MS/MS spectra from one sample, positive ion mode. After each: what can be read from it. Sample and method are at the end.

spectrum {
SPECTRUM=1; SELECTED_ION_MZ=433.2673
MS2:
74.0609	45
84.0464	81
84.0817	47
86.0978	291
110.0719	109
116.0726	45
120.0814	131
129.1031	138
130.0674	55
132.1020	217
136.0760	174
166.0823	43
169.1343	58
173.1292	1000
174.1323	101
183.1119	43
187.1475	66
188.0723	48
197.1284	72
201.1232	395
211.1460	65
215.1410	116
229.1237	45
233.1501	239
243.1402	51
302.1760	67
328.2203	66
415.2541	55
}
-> Likely formula C19H36N4O7 ([M+H]+, ion C19H37N4O7+). A better scan would help confirm this. RT 3.2 min.
Peak formulas, by exact mass: 74.0609 = C3H8NO+; 84.0817 = C5H10N+; 110.0719 = C5H8N3+; 132.1020 = C6H14NO2+; 136.0760 = C8H10NO+; 166.0823 = C4H12N3O4+; 169.1343 = C9H17N2O+; 173.1292 = C8H17N2O2+; 187.1475 = C14H19+; 197.1284 = C10H17N2O2+; 201.1232 = C9H17N2O3+; 215.1410 = C13H17N3+•; 229.1237 = C15H17O2+; 233.1501 = C10H21N2O4+; 302.1760 = C18H24NO3+; 415.2541 = C19H35N4O6+ loss of H2O

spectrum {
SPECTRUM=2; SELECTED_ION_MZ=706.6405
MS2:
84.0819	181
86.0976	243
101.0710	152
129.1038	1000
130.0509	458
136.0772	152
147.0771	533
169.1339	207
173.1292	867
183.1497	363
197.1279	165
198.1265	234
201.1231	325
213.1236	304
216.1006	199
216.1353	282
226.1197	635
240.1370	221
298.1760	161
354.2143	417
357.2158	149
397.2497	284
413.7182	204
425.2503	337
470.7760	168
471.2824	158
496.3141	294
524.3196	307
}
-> Small ions: 169.1339 C9H17N2O+, 101.0710 C4H9N2O+. No confident formula. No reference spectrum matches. RT 3.2 min.

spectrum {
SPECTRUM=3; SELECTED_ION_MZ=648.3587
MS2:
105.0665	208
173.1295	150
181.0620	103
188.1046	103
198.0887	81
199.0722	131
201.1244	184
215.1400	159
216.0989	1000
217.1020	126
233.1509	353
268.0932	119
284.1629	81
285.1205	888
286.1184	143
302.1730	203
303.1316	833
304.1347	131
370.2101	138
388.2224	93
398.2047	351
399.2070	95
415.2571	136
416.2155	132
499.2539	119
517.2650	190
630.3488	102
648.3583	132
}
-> Likely formula C27H49N7O11 ([M+H]+, ion C27H50N7O11+). RT 3.2 min.
Peak formulas, by exact mass: 105.0665 = C3H9N2O2+; 173.1295 = C8H17N2O2+; 181.0620 = C8H9N2O3+; 201.1244 = C9H17N2O3+; 215.1400 = C10H19N2O3+; 284.1629 = C14H18N7+; 285.1205 = C11H17N4O5+; 286.1184 = C15H16N3O3+; 302.1730 = C14H20N7O+; 370.2101 = C16H28N5O5+; 416.2155 = C17H30N5O7+; 630.3488 = C27H48N7O10+ loss of H2O; 648.3583 = C27H50N7O11+ (precursor)

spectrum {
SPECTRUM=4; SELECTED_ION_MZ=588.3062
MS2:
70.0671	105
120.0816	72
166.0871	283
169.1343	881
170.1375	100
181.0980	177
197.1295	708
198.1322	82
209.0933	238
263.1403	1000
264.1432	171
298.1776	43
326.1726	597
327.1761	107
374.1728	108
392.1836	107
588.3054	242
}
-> [M+H]+ of C29H41N5O8; probably CC(C)C(NC(=O)C1CCCN1)C(=O)NC(CCC(=O)O)C(=O)N1CCCC1C(=O)NC(Cc1ccccc1)C(=O)O or a near isomer. Likely class: Polypeptides. RT 3.3 min.
Peak formulas, by exact mass: 166.0871 = C9H12NO2+; 169.1343 = C9H17N2O+; 181.0980 = C9H13N2O2+; 197.1295 = C10H17N2O2+; 209.0933 = C10H13N2O3+; 263.1403 = C14H19N2O3+; 298.1776 = C14H24N3O4+; 326.1726 = C15H24N3O5+; 588.3054 = C29H42N5O8+ (precursor)
Candidates for C29H41N5O8 [M+H]+, with the chance of each: CC(C)C(NC(=O)C1CCCN1)C(=O)NC(CCC(=O)O)C(=O)N1CCCC1C(=O)NC(Cc1ccccc1)C(=O)O 80%; something else 20%

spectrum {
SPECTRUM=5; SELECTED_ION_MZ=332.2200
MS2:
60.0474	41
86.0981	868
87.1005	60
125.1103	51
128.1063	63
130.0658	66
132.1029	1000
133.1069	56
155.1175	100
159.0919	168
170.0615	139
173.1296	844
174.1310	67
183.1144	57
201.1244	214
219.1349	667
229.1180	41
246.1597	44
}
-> [M+H]+ of C15H29N3O5; a weak lead is Leu-Ser-Ile, CCC(C)C(NC(=O)C(CO)NC(=O)C(N)CC(C)C)C(=O)O or something close to it. RT 3.1 min.
Peak formulas, by exact mass: 128.1063 = C7H14NO+; 130.0658 = C9H8N+; 132.1029 = C6H14NO2+; 155.1175 = C8H15N2O+; 159.0919 = C10H11N2+; 173.1296 = C8H17N2O2+; 201.1244 = C9H17N2O3+; 219.1349 = C9H19N2O4+; 229.1180 = C10H17N2O4+; 246.1597 = C14H20N3O+ loss of CH10O4
Candidates for C15H29N3O5 [M+H]+, with the chance of each: Ile-Ser-Ile, CCC(C)C(N)C(=O)NC(CO)C(=O)NC(C(=O)O)C(C)CC 11%; Leu-Ser-Leu, CC(C)CC(N)C(=O)NC(CO)C(=O)NC(CC(C)C)C(=O)O 6%; Ile-Ser-Leu, CCC(C)C(N)C(=O)NC(CO)C(=O)NC(CC(C)C)C(=O)O 4%; Leu-Ser-Ile, CCC(C)C(NC(=O)C(CO)NC(=O)C(N)CC(C)C)C(=O)O 4%; something else 75%

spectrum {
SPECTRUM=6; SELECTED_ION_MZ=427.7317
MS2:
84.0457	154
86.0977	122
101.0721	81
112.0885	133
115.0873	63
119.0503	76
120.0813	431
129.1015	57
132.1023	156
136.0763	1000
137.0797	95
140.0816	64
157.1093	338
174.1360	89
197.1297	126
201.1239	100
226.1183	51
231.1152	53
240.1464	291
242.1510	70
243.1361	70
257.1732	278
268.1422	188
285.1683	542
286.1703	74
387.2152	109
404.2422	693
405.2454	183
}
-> Small ions: 140.0816 C6H10N3O+, 136.0763 C8H10NO+, 132.1023 C6H14NO2+, 115.0873 C5H11N2O+. No confident formula. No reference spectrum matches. RT 3.2 min.

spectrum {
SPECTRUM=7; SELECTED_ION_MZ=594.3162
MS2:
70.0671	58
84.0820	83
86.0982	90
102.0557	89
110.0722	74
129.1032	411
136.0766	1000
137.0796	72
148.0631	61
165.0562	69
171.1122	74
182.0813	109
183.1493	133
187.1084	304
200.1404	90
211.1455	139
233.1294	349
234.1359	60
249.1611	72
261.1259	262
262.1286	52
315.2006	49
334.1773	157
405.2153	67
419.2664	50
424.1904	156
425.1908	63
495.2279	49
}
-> Ion formula probably C28H44N5O9+. A better scan would help confirm this. RT 3.2 min.
Peak formulas, by exact mass: 102.0557 = C4H8NO2+; 110.0722 = C5H8N3+; 136.0766 = C8H10NO+; 171.1122 = C8H15N2O2+; 182.0813 = C9H12NO3+; 183.1493 = C10H19N2O+; 187.1084 = C8H15N2O3+; 200.1404 = C9H18N3O2+; 211.1455 = C11H19N2O2+; 233.1294 = C13H17N2O2+; 234.1359 = C11H16N5O+; 249.1611 = C14H21N2O2+; 261.1259 = C17H15N3+•; 334.1773 = C17H24N3O4+; 424.1904 = C25H28O6+•

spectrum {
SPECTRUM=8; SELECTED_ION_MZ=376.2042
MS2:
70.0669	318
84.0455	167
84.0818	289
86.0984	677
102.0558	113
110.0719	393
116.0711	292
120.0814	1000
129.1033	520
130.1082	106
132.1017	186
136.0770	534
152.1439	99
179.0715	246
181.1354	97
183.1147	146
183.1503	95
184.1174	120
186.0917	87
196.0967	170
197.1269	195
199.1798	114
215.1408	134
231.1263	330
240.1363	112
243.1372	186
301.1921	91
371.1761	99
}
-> Small ions: 152.1439 C10H18N+, 116.0711 C5H10NO2+, 102.0558 C4H8NO2+. No confident formula. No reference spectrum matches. RT 3.2 min.

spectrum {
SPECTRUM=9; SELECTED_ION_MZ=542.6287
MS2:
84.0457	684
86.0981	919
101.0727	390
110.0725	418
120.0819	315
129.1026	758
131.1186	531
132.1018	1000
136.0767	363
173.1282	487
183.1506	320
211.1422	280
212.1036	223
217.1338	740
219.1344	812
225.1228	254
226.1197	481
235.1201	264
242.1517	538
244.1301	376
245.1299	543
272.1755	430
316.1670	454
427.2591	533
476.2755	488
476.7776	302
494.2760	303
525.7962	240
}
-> Small ions: 136.0767 C8H10NO+, 131.1186 C6H15N2O+. No confident formula. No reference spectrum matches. RT 3.2 min.

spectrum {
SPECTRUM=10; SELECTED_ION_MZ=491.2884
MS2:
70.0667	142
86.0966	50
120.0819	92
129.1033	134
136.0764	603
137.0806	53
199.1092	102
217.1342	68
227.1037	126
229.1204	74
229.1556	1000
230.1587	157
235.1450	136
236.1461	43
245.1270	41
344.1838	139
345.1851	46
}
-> Likely formula C25H38N4O6 ([M+H]+, ion C25H39N4O6+). RT 3.2 min.
Peak formulas, by exact mass: 86.0966 = C5H12N+; 136.0764 = C8H10NO+; 217.1342 = C13H17N2O+; 227.1037 = C10H15N2O4+; 229.1556 = C11H21N2O3+; 235.1450 = C13H19N2O2+; 344.1838 = C15H26N3O6+
Candidates for C25H38N4O6 [M+H]+, with the chance of each: tyrosyl-l-valyl-l-prolyl-l-leucine, CC(C)CC(NC(=O)C1CCCN1C(=O)C(NC(=O)C(N)Cc1ccc(O)cc1)C(C)C)C(=O)O 10%; something else 90%

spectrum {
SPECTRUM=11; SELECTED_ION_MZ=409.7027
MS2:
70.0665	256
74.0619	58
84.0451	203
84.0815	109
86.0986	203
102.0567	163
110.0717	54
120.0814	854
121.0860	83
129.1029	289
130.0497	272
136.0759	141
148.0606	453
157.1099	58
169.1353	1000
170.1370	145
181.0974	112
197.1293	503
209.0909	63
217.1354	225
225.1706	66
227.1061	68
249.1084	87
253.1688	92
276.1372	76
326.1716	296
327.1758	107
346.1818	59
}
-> Small ions: 136.0759 C8H10NO+, 130.0497 C5H8NO3+, 84.0815 C5H10N+, 84.0451 C4H6NO+. No confident formula. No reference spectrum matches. RT 3.2 min.

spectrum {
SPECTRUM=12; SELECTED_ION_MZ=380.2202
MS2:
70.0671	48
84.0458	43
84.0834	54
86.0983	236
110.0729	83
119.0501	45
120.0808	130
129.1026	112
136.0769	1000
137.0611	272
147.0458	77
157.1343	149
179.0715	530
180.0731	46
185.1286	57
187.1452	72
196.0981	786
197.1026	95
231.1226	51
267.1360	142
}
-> Ion formula probably C19H30N3O5+. A better scan would help confirm this. RT 3.2 min.
Peak formulas, by exact mass: 119.0501 = C8H7O+; 136.0769 = C8H10NO+; 157.1343 = C8H17N2O+; 179.0715 = C10H11O3+; 185.1286 = C9H17N2O2+; 187.1452 = C9H19N2O2+; 196.0981 = C10H14NO3+; 231.1226 = C11H19O5+; 267.1360 = C16H17N3O+•

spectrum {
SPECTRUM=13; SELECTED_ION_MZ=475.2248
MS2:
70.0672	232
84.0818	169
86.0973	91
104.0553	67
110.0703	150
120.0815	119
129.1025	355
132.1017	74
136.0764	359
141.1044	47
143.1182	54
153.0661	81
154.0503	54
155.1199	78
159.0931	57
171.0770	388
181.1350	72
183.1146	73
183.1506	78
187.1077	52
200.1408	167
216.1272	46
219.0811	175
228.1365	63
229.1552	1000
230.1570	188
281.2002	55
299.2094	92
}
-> Likely formula C20H34N4O7S ([M+H]+, ion C20H35N4O7S+). A better scan would help confirm this. RT 3.1 min.
Peak formulas, by exact mass: 84.0818 = C5H10N+; 86.0973 = C5H12N+; 132.1017 = C6H14NO2+; 136.0764 = C8H10NO+; 143.1182 = C7H15N2O+; 153.0661 = C7H9N2O2+; 154.0503 = C7H8NO3+; 171.0770 = C7H11N2O3+; 187.1077 = C8H15N2O3+; 229.1552 = C11H21N2O3+; 281.2002 = C11H29N4O2S+

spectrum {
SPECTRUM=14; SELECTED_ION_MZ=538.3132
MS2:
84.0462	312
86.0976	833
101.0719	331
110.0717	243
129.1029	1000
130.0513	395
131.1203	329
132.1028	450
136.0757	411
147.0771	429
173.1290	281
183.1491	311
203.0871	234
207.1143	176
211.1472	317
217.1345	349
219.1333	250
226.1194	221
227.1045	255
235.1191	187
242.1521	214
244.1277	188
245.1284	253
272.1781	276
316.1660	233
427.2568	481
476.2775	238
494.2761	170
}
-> Small ions: 132.1028 C6H14NO2+, 101.0719 C4H9N2O+. No confident formula. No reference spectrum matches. RT 3.2 min.

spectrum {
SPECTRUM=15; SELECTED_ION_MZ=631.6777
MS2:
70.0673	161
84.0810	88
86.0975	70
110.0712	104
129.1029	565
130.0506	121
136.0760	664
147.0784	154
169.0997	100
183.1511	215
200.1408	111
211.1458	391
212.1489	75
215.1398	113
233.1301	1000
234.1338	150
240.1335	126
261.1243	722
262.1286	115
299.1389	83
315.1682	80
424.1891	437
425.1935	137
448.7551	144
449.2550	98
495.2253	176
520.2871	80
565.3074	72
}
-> Small ions: 136.0760 C8H10NO+, 130.0506 C5H8NO3+, 110.0712 C5H8N3+, 84.0810 C5H10N+. No confident formula. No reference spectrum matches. RT 3.2 min.

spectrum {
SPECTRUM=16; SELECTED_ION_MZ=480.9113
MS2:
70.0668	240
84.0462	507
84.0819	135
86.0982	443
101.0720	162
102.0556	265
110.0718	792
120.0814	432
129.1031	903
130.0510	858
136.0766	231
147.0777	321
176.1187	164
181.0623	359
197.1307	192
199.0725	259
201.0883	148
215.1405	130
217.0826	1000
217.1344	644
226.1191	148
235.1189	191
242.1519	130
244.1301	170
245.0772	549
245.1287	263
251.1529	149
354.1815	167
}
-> Small ions: 136.0766 C8H10NO+, 102.0556 C4H8NO2+. No confident formula. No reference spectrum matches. RT 3.2 min.

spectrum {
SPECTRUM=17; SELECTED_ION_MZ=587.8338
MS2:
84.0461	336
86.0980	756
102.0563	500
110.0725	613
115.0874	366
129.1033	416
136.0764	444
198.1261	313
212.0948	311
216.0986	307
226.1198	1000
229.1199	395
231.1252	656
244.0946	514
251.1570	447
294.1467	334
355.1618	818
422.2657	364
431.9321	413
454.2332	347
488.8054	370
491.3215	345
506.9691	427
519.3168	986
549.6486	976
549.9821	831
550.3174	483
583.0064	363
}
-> Small ions: 136.0764 C8H10NO+, 115.0874 C5H11N2O+. No confident formula. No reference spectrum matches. RT 3.2 min.

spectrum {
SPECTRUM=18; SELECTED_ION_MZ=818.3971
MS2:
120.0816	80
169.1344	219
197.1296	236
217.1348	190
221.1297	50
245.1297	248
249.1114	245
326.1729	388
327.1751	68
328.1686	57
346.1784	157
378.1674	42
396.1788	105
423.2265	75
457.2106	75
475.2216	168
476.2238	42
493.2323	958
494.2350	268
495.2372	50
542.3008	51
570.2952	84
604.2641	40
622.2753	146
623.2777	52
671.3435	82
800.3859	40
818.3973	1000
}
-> Likely formula C38H55N7O13 ([M+H]+, ion C38H56N7O13+). RT 3.2 min.
Peak formulas, by exact mass: 169.1344 = C9H17N2O+; 197.1296 = C10H17N2O2+; 217.1348 = C13H17N2O+; 221.1297 = C12H17N2O2+; 245.1297 = C14H17N2O2+; 346.1784 = C19H20N7+; 570.2952 = C29H40N5O7+; 604.2641 = C28H38N5O10+; 800.3859 = C38H54N7O12+ loss of H2O; 818.3973 = C38H56N7O13+ (precursor)
Candidates for C38H55N7O13 [M+H]+, with the chance of each: CC(C)C(NC(=O)C1CCCN1)C(=O)NC(CCC(=O)O)C(=O)N1CCCC1C(=O)NC(Cc1ccccc1)C(=O)NC(C(=O)NC(CCC(=O)O)C(=O)O)C(C)O (in silico) 18%; something else 82%

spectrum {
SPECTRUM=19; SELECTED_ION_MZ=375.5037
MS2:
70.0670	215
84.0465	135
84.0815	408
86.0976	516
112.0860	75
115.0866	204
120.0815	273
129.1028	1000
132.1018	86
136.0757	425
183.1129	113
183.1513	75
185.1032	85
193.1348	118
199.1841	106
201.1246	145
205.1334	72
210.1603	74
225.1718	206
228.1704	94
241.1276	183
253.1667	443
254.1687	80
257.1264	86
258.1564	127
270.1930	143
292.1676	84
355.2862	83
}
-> Small ions: 115.0866 C5H11N2O+, 84.0815 C5H10N+. No confident formula. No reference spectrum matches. RT 3.3 min.

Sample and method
Source: Mus musculus
Acquired on: impact
Method: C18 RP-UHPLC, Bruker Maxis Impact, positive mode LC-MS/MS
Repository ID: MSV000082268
